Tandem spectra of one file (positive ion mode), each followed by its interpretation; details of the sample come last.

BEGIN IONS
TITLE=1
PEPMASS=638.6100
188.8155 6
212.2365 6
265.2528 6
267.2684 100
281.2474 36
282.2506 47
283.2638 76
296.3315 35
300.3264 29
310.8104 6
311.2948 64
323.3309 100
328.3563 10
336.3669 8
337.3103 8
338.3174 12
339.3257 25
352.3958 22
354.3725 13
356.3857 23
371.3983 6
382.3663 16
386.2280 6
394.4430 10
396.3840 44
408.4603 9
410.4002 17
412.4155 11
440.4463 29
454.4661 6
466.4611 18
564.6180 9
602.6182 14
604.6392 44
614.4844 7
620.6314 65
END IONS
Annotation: Formula candidates: C40H80NO4+ (75% of fragment height). Elutes at 63.3 min.

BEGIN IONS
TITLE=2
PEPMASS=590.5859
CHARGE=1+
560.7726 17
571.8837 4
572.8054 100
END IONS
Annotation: The ion is C39H76NO2+. A better scan would help confirm this. Some main peaks are unassigned, so the spectrum may be mixed. Elutes at 63.4 min.

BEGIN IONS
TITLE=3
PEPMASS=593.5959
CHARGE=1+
309.3265 28 C20H41N2+
310.3108 100 C20H40NO+
327.3373 46 C20H43N2O+
593.6000 5 C38H77N2O2+ precursor
END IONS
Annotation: Likely CCCCCCCCCCCCCCCCCC(=O)NCCNC(=O)CCCCCCCCCCCCCCCCC or a close isomer (C38H76N2O2, [M+H]+). Class: Fatty Acyls. Elutes at 63.4 min.
Structure candidates for C38H76N2O2 [M+H]+, most likely first: CCCCCCCCCCCCCCCCCC(=O)NCCNC(=O)CCCCCCCCCCCCCCCCC, p=75%; something else, p=25%

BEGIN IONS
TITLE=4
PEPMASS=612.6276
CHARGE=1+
263.2569 5
264.2696 5 C18H34N+
267.2680 5 C18H35O+
272.2948 4 C17H38NO+
296.3312 13 C20H42N+
300.3265 6 C19H42NO+
324.3627 17 C22H46N+
328.3577 7 C21H46NO+
340.3578 4 C22H46NO+
342.3368 45 C21H44NO2+
352.3937 21 C24H50N+
356.3856 7
357.0692 5
370.3681 71 C23H48NO2+
380.4245 13 C26H54N+
384.3843 8 C24H50NO2+
398.3997 98 C25H52NO2+
412.4156 10 C26H54NO2+
426.4310 78 C27H56NO2+ (C12H26O lost)
440.4467 7 C28H58NO2+ (C11H24O lost)
454.4622 6 C29H60NO2+ (C10H22O lost)
556.4002 12
578.6233 15
594.6189 10 C39H80NO2+ (H2O lost)
612.6284 100 C39H82NO3+ precursor
END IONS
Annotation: Tentative composition C39H82NO3+. Elutes at 63.4 min.

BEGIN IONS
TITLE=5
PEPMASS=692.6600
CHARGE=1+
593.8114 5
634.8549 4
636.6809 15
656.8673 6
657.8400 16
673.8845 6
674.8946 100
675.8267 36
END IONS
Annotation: Likely inorganic or metal-containing ion. Elutes at 63.4 min.

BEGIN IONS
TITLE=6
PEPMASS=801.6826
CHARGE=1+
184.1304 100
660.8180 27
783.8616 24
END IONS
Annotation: Tentative composition C46H94N2O6P+. Some main peaks are unassigned, so the spectrum may be mixed. Elutes at 63.5 min.

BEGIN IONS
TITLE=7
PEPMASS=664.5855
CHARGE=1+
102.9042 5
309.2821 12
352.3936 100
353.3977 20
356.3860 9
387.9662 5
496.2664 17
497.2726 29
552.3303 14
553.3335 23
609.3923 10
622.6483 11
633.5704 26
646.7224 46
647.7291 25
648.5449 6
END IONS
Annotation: Tentative composition C41H78NO5+. A better scan would help confirm this. Elutes at 63.6 min.

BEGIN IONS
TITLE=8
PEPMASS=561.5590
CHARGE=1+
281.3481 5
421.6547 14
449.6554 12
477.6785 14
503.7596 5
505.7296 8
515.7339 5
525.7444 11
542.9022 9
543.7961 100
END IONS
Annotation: Tentative composition C38H73O2+. A better scan would help confirm this. Some main peaks are unassigned, so the spectrum may be mixed. Elutes at 63.7 min.

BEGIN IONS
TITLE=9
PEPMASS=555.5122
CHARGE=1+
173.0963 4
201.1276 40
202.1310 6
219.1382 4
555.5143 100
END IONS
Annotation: Formula candidates: C38H67O2+ (81% of fragment height). Under C38H67O2+: fragments: 219.1382 C14H19O2+, 201.1276 C14H17O+, 173.0963 C12H13O+. Elutes at 63.7 min.

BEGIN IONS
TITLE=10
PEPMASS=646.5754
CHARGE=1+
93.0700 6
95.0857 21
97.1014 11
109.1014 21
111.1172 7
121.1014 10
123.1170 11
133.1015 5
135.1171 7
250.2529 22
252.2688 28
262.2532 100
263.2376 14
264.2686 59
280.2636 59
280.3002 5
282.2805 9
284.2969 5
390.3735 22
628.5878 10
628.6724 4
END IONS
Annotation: Likely inorganic or metal-containing ion. A better scan would help confirm this. Elutes at 63.7 min.

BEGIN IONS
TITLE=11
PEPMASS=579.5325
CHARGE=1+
95.0857 41 C7H11+
97.1013 18 C7H13+
109.1013 29 C8H13+
111.1169 9 C8H15+
123.1169 18 C9H15+
125.1325 3 C9H17+
137.1324 8 C10H17+
151.1481 4 C11H19+
165.1639 2 C12H21+
221.2262 3 C16H29+
239.2371 14 C16H31O+
249.2574 2 C18H33+
267.2684 8 C18H35O+
579.5347 100 C37H71O4+ precursor
END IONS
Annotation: Tentative composition C37H71O4+. Elutes at 63.8 min.

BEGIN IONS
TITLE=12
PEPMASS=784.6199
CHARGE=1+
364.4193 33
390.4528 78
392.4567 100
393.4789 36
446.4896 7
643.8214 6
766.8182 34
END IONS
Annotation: Tentative composition C45H87NO7P+. Some main peaks are unassigned, so the spectrum may be mixed. Elutes at 63.9 min.

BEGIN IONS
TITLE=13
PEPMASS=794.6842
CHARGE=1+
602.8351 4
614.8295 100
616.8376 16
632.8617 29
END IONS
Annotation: The ion is C48H92NO7+. A better scan would help confirm this. Some main peaks are unassigned, so the spectrum may be mixed. Elutes at 64.0 min.

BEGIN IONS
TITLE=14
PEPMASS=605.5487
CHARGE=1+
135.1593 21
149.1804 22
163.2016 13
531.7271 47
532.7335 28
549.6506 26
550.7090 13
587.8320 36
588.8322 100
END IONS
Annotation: The ion is C39H73O4+. A better scan would help confirm this. Elutes at 64.0 min.

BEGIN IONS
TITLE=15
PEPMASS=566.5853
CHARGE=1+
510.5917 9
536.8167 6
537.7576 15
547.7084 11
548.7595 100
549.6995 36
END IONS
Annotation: The ion is C37H76NO2+. A better scan would help confirm this. Elutes at 64.0 min.

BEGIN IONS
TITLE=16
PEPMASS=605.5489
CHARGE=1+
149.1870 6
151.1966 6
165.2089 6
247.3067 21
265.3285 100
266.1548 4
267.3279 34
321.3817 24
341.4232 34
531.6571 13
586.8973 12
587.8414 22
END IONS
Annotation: The ion is C39H73O4+. A better scan would help confirm this. Elutes at 64.1 min.

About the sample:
Species: Homo sapiens
Mass spectrometer: LTQ Orbitrap Velos
Treatment: mock infection
Time: 24 h
Material: primary human airway epithelial cells
Method: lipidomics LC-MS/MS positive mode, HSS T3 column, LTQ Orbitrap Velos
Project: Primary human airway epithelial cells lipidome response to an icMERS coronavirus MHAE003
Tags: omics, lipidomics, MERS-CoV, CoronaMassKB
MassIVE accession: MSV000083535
